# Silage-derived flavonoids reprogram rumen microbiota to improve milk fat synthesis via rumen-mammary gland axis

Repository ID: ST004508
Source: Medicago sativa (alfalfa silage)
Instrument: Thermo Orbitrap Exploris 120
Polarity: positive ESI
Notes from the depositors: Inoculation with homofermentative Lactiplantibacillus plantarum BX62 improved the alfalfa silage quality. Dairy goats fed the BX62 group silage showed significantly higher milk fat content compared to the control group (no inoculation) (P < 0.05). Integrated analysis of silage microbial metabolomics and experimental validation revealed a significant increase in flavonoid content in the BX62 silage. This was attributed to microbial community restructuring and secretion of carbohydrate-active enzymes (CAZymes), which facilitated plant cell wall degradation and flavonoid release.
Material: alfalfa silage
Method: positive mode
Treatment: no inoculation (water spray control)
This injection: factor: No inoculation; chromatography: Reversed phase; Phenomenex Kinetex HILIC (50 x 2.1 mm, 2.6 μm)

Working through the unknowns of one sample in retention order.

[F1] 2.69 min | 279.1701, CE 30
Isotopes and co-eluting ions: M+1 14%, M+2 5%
86.0964 22 C5H12N+
109.0645 2
120.0807 100 C8H10N+
121.0843 4
132.1019 3
233.1642 2
279.1691 10 precursor
Which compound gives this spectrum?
[M+H]+ of C15H22N2O3; a weak lead is H-Phe-Leu-OH, CC(C)CC(NC(=O)C(N)Cc1ccccc1)C(=O)O or something close to it. Class: Carboxylic acids and derivatives. (p = 0.55)

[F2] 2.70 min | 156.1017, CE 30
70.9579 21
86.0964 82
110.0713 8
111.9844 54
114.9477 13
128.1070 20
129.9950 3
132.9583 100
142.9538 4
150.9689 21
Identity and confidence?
Composition C8H14NO2+; not identified further. Some main peaks are unassigned, so the spectrum may be mixed. The spectrum may be mixed.

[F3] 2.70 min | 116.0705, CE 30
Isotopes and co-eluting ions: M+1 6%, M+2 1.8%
56.9648 3
70.0651 100 C4H8N+ (CH2O2 lost)
74.9375 3
116.0706 88 precursor
Identity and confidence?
[M+H]+ of C5H9NO2; best candidate, uncertain: Proline, O=C(O)C1CCCN1. Class: Carboxylic acids and derivatives. (p = 0.54).
Candidates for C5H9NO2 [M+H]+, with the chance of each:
- Proline, O=C(O)C1CCCN1 (0.54)
- other (0.46)

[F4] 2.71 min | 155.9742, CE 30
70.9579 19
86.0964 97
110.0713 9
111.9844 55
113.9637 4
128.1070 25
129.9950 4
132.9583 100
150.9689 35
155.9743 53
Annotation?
Likely inorganic or metal-containing ion. (p = 0.80) The spectrum may be mixed.

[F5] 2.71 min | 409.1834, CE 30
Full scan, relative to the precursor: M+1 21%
84.0807 2
86.0964 2
140.0706 2
178.0500 2
203.0526 15 C6H12NaO6+
206.0450 3
229.1198 16 C13H18NaO2+
231.1358 2 C13H20NaO2+
251.1027 2
409.1829 100 precursor
What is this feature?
Ion C19H30NaO8+, likely [M+Na]+ of C19H30O8; structure open. This scan alone may not settle the call. (p = 0.91)

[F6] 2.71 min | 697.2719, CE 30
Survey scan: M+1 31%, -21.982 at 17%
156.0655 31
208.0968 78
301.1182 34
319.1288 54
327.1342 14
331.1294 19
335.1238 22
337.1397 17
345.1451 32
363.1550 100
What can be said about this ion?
Fragments with one fitting formula: 156.0655 C7H10NO3+. Candidate ion formulas, none certain: C34H41N4O12+ (score 0.46, explains 100%).

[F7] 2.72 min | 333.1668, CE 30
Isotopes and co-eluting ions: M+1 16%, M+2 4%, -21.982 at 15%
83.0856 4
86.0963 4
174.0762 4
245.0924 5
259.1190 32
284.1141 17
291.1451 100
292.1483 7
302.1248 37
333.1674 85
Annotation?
Neutral losses: CH5N to 302.1248. Candidate ion formulas, none certain: C15H29N2O2S2+ (score 0.28, explains 68%).

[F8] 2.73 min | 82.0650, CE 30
41.0386 100 C3H5+ (C2H3N lost)
42.0339 20 C2H4N+ (C3H4 lost)
55.0543 35 C4H7+ (HCN lost)
56.9648 27
61.0072 6
70.0126 31
71.0291 5
79.0178 36
79.0542 8
82.0651 30 precursor
Identity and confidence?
Composition C5H8N+; not identified further. This scan alone may not settle the call. (p = 0.97) The spectrum may be mixed.

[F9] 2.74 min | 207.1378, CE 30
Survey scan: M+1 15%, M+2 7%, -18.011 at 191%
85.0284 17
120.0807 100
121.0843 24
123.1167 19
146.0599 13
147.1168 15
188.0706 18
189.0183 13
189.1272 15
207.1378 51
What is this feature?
Neutral losses: H2O to 189.1272, C2H4O2 to 147.1168. Fragments with one fitting formula: 147.1168 C11H15+, 123.1167 C9H15+, 85.0284 C4H5O2+.

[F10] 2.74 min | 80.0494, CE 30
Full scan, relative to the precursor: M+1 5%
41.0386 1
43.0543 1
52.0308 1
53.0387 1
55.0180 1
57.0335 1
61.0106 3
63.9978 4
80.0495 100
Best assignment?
Tentative composition C5H6N+.

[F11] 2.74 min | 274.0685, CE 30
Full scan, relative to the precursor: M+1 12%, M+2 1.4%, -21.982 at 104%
72.0807 6 C4H10N+
88.0391 8 C3H6NO2+
127.0003 14 C3H4NaO4+
142.0630 17 C8H9NNa+
159.0918 10
188.0694 12
202.0847 13 C10H13NNaO2+ (C2O3 lost)
230.0787 77 C11H13NNaO3+ (CO2 lost)
246.0924 18
274.0682 100 precursor
Best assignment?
Likely n-carboxyacetyl-d-phenylalanine, O=C(O)CC(=O)NC(Cc1ccccc1)C(=O)O (C12H13NO5, [M+Na]+). Class: Carboxylic acids and derivatives. (p = 0.72).
Candidates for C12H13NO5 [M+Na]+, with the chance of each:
- n-carboxyacetyl-d-phenylalanine, O=C(O)CC(=O)NC(Cc1ccccc1)C(=O)O (0.72)
- other (0.28)

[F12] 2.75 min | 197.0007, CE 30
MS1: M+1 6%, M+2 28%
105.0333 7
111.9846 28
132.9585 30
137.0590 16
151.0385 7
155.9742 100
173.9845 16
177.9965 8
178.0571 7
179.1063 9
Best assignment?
Likely inorganic or metal-containing ion. (p = 0.80)

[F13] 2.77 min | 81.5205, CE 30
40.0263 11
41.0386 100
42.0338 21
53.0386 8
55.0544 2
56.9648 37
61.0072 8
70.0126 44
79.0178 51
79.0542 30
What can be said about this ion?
Unassigned. The spectrum may be mixed.

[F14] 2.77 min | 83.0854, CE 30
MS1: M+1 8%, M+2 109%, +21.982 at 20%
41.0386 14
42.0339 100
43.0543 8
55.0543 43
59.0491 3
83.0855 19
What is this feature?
Composition C6H11+; not identified further. Some main peaks are unassigned, so the spectrum may be mixed.

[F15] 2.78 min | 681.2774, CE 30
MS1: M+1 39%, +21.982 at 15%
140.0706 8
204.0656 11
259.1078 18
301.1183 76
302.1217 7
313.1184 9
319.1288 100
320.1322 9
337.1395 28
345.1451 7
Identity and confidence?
Fragments with one fitting formula: 140.0706 C7H10NO2+. Candidate ion formulas, none certain: C34H41N4O11+ (score 0.18, explains 98%).

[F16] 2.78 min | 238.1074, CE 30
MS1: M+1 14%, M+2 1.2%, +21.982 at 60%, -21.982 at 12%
120.0807 100 C8H10N+
121.0843 4
136.0618 20
137.0456 5
137.0647 16
166.0863 11 C9H12NO2+ (C3H4O2 lost)
192.1020 42 C11H14NO2+ (CH2O2 lost)
193.1048 2
220.1330 5
238.1070 4 precursor
Best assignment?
[M+H]+ of C12H15NO4; best candidate, uncertain: N-lactoyl-phenylalanine, CC(O)C(=O)NC(Cc1ccccc1)C(=O)O. Class: Carboxylic acids and derivatives. (p = 0.58).
Candidates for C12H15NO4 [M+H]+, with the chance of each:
- N-lactoyl-phenylalanine, CC(O)C(=O)NC(Cc1ccccc1)C(=O)O (0.58)
- 3-hydroxypropionyl phenylalanine, O=C(CCO)NC(Cc1ccccc1)C(=O)O (0.07)
- other (0.35)

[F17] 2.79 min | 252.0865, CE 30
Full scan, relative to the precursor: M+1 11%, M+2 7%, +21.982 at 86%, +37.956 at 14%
120.0807 76 C8H10N+ phenylalanine immonium
146.0599 13 C9H8NO+
147.0441 15 C9H7O2+
161.0597 17 C10H9O2+ (C2H5NO3 lost)
177.0546 6 C10H9O3+ (C2H5NO2 lost)
179.0702 44 C10H11O3+ (C2H3NO2 lost)
188.0706 31 C11H10NO2+ (CH2O2 + H2O lost)
206.0811 100 C11H12NO3+ (CH2O2 lost)
207.0849 6
252.0849 13 precursor
Which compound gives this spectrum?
Likely n-carboxyacetyl-d-phenylalanine, O=C(O)CC(=O)NC(Cc1ccccc1)C(=O)O (C12H13NO5, [M+H]+). Class: Carboxylic acids and derivatives. (p = 0.71).
Candidates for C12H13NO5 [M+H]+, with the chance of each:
- n-carboxyacetyl-d-phenylalanine, O=C(O)CC(=O)NC(Cc1ccccc1)C(=O)O (0.71)
- other (0.29)

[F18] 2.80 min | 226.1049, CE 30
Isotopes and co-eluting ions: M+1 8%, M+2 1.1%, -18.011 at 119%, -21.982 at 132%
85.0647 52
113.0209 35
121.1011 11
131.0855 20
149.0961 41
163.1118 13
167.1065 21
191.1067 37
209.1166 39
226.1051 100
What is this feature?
Composition C9H17NNaO4+; not identified further. This ion alone may not settle the call.

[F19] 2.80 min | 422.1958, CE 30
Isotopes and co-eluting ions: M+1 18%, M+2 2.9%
55.0542 5 C4H7+
83.0855 17 C6H11+
130.0497 3
158.0269 75 C6H8NO2S+
159.0839 36 C8H15OS+
176.0375 100 C6H10NO3S+
276.1263 58 C12H22NO4S+
293.1530 42 C12H25N2O4S+
333.1482 11 C14H25N2O5S+ (C3H7NO2 lost)
422.1928 8 precursor
Which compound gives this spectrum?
Ion C17H32N3O7S+, likely [M+H]+ of C17H31N3O7S; structure open. (p = 0.73)

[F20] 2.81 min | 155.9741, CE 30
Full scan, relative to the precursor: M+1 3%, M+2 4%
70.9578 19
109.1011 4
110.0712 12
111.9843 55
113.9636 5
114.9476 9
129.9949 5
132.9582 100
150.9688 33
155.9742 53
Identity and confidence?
Likely inorganic or metal-containing ion. (p = 0.80)

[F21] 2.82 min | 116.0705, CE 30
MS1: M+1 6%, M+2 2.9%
70.0651 100 C4H8N+ (CH2O2 lost)
116.0706 91 precursor
What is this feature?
[M+H]+ of C5H9NO2; best candidate, uncertain: Proline, O=C(O)C1CCCN1. Class: Carboxylic acids and derivatives. (p = 0.54).
Candidates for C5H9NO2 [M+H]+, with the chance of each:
- Proline, O=C(O)C1CCCN1 (0.54)
- other (0.46)

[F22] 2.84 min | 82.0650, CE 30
40.0263 4
41.0386 100 C3H5+ (C2H3N lost)
42.0339 18 C2H4N+ (C3H4 lost)
55.0543 39 C4H7+ (HCN lost)
56.9648 23
61.0073 5
70.0126 27
79.0179 33
79.0542 11
82.0652 31 precursor
Annotation?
Tentative composition C5H8N+. The call may need more than this one scan. (p = 0.83) The spectrum may be mixed.

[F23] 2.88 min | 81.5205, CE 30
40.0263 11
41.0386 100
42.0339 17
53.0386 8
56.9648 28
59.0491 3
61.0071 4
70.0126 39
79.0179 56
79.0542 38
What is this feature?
Not annotated. The spectrum may be mixed.

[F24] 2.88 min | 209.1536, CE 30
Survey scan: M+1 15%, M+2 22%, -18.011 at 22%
83.0492 33 C5H7O+
121.1013 37 C9H13+ (C4H8O2 lost)
125.0961 42 C8H13O+ (C5H8O lost)
149.0598 34
151.1119 42 C10H15O+ (C3H6O lost)
153.0912 35 C9H13O2+ (C4H8 lost)
167.0704 97
167.1432 41 C11H19O+ (C2H2O lost)
191.1433 30 C13H19O+ (H2O lost)
209.1536 100 precursor
What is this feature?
Ion C13H21O2+, likely [M+H]+ of C13H20O2; structure open. (p = 0.92).
Candidates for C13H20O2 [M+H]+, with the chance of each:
- CC(=O)C=CC12OC1(C)CCCC2(C)C (0.19)
- 3,3,5-trimethyl-4-[(E)-3-oxobut-1-enyl]cyclohexan-1-one, CC(=O)C=CC1C(C)CC(=O)CC1(C)C (0.06)
- other (0.75)

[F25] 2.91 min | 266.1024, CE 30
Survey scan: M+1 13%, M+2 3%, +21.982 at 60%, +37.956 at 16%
83.0855 11 C6H11+
101.0233 15 C4H5O3+
102.0550 13 C4H8NO2+
120.0808 100 C8H10N+
136.0618 12
152.0569 11
166.0863 27 C9H12NO2+
202.0864 41 C12H12NO2+ (CH2O2 + H2O lost)
220.0970 13 C12H14NO3+ (CH2O2 lost)
248.0920 13 C13H14NO4+ (H2O lost)
What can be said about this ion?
[M+H]+ of C13H15NO5; best candidate, uncertain: N-succinyl-phenylalanine, O=C(O)CCC(=O)NC(Cc1ccccc1)C(=O)O. Class: Carboxylic acids and derivatives. (p = 0.65).
Candidates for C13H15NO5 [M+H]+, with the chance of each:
- N-succinyl-phenylalanine, O=C(O)CCC(=O)NC(Cc1ccccc1)C(=O)O (0.65)
- other (0.35)

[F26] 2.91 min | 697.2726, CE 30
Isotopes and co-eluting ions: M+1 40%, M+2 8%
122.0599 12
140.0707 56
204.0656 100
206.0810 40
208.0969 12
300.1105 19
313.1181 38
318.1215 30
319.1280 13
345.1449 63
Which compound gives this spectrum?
Fragments with one fitting formula: 140.0707 C7H10NO2+, 122.0599 C7H8NO+. Candidate ion formulas, none certain: C34H41N4O12+ (score 0.11, explains 97%).

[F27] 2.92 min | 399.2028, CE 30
70.0651 43 C4H8N+
130.0651 38 C9H8N+
159.0916 42 C10H11N2+
170.0600 28 C11H8NO+
202.0601 70
213.1233 100 C10H17N2O3+
256.1444 26 C15H18N3O+
284.1394 26 C16H18N3O2+
382.1767 27 C21H24N3O4+ (NH3 lost)
399.1968 29
Best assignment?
Likely NC(Cc1c[nH]c2ccccc12)C(=O)N1CCCC1C(=O)N1CCCC1C(=O)O or a close isomer (C21H26N4O4, [M+H]+). Class: Polypeptides. (p = 0.71) The spectrum may be mixed.
Candidates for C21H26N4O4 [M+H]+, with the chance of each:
- NC(Cc1c[nH]c2ccccc12)C(=O)N1CCCC1C(=O)N1CCCC1C(=O)O (0.71)
- other (0.29)

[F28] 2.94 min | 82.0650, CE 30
40.0264 4
41.0386 100 C3H5+ (C2H3N lost)
42.0339 17 C2H4N+ (C3H4 lost)
55.0543 36 C4H7+ (HCN lost)
56.9648 20
61.0073 5
70.0126 22
79.0179 23
79.0542 11
82.0652 28 precursor
What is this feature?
Tentative composition C5H8N+. The call may need more than this one scan. (p = 0.83) The spectrum may be mixed.

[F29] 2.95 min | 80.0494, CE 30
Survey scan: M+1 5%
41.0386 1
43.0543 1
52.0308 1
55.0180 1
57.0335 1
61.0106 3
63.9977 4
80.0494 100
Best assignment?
Tentative composition C5H6N+.

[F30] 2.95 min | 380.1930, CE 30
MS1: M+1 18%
124.0757 8 C7H10NO+
152.0567 100 C5H6N5O+
153.0605 3
223.1332 3
252.1570 3
256.0818 11
257.0853 3
362.1825 56 C17H24N5O4+ (H2O lost)
363.1853 7
380.1934 45 precursor
What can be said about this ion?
Tentative composition C17H26N5O5+. (p = 0.79)

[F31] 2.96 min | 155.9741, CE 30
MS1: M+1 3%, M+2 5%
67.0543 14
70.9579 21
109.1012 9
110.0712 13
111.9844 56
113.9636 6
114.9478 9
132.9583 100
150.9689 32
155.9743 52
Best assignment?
Likely inorganic or metal-containing ion. (p = 0.80)

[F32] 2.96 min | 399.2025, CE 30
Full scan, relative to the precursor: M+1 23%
70.0652 75 C4H8N+
130.0652 45 C9H8N+
159.0917 52 C10H11N2+
160.0952 43
170.0601 31 C11H8NO+
213.1234 96 C10H17N2O3+
214.1267 100
257.1482 32
285.1427 37
383.1801 38
Annotation?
Composition C21H27N4O4+; not identified further. Class: Polypeptides. (p = 0.99)

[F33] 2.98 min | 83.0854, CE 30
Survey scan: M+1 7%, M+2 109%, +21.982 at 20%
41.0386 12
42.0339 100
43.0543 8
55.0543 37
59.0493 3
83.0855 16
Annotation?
Composition C6H11+; not identified further. Some main peaks are unassigned, so the spectrum may be mixed.

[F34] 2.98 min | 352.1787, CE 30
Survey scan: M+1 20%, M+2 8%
81.0699 33 C6H9+
88.0393 62 C3H6NO2+
122.0270 33 C3H8NO2S+
138.0220 77 C3H8NO3S+
144.0809 41 C10H10N+
159.0918 100
195.1380 71 C12H19O2+
229.1258 90 C12H21O2S+
334.1682 78 C15H28NO5S+ (H2O lost)
335.1375 70
Annotation?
Ion C15H30NO6S+, likely [M+H]+ of C15H29NO6S; structure open. Class: Carboxylic acids and derivatives. This scan alone may not settle the call. (p = 0.88)
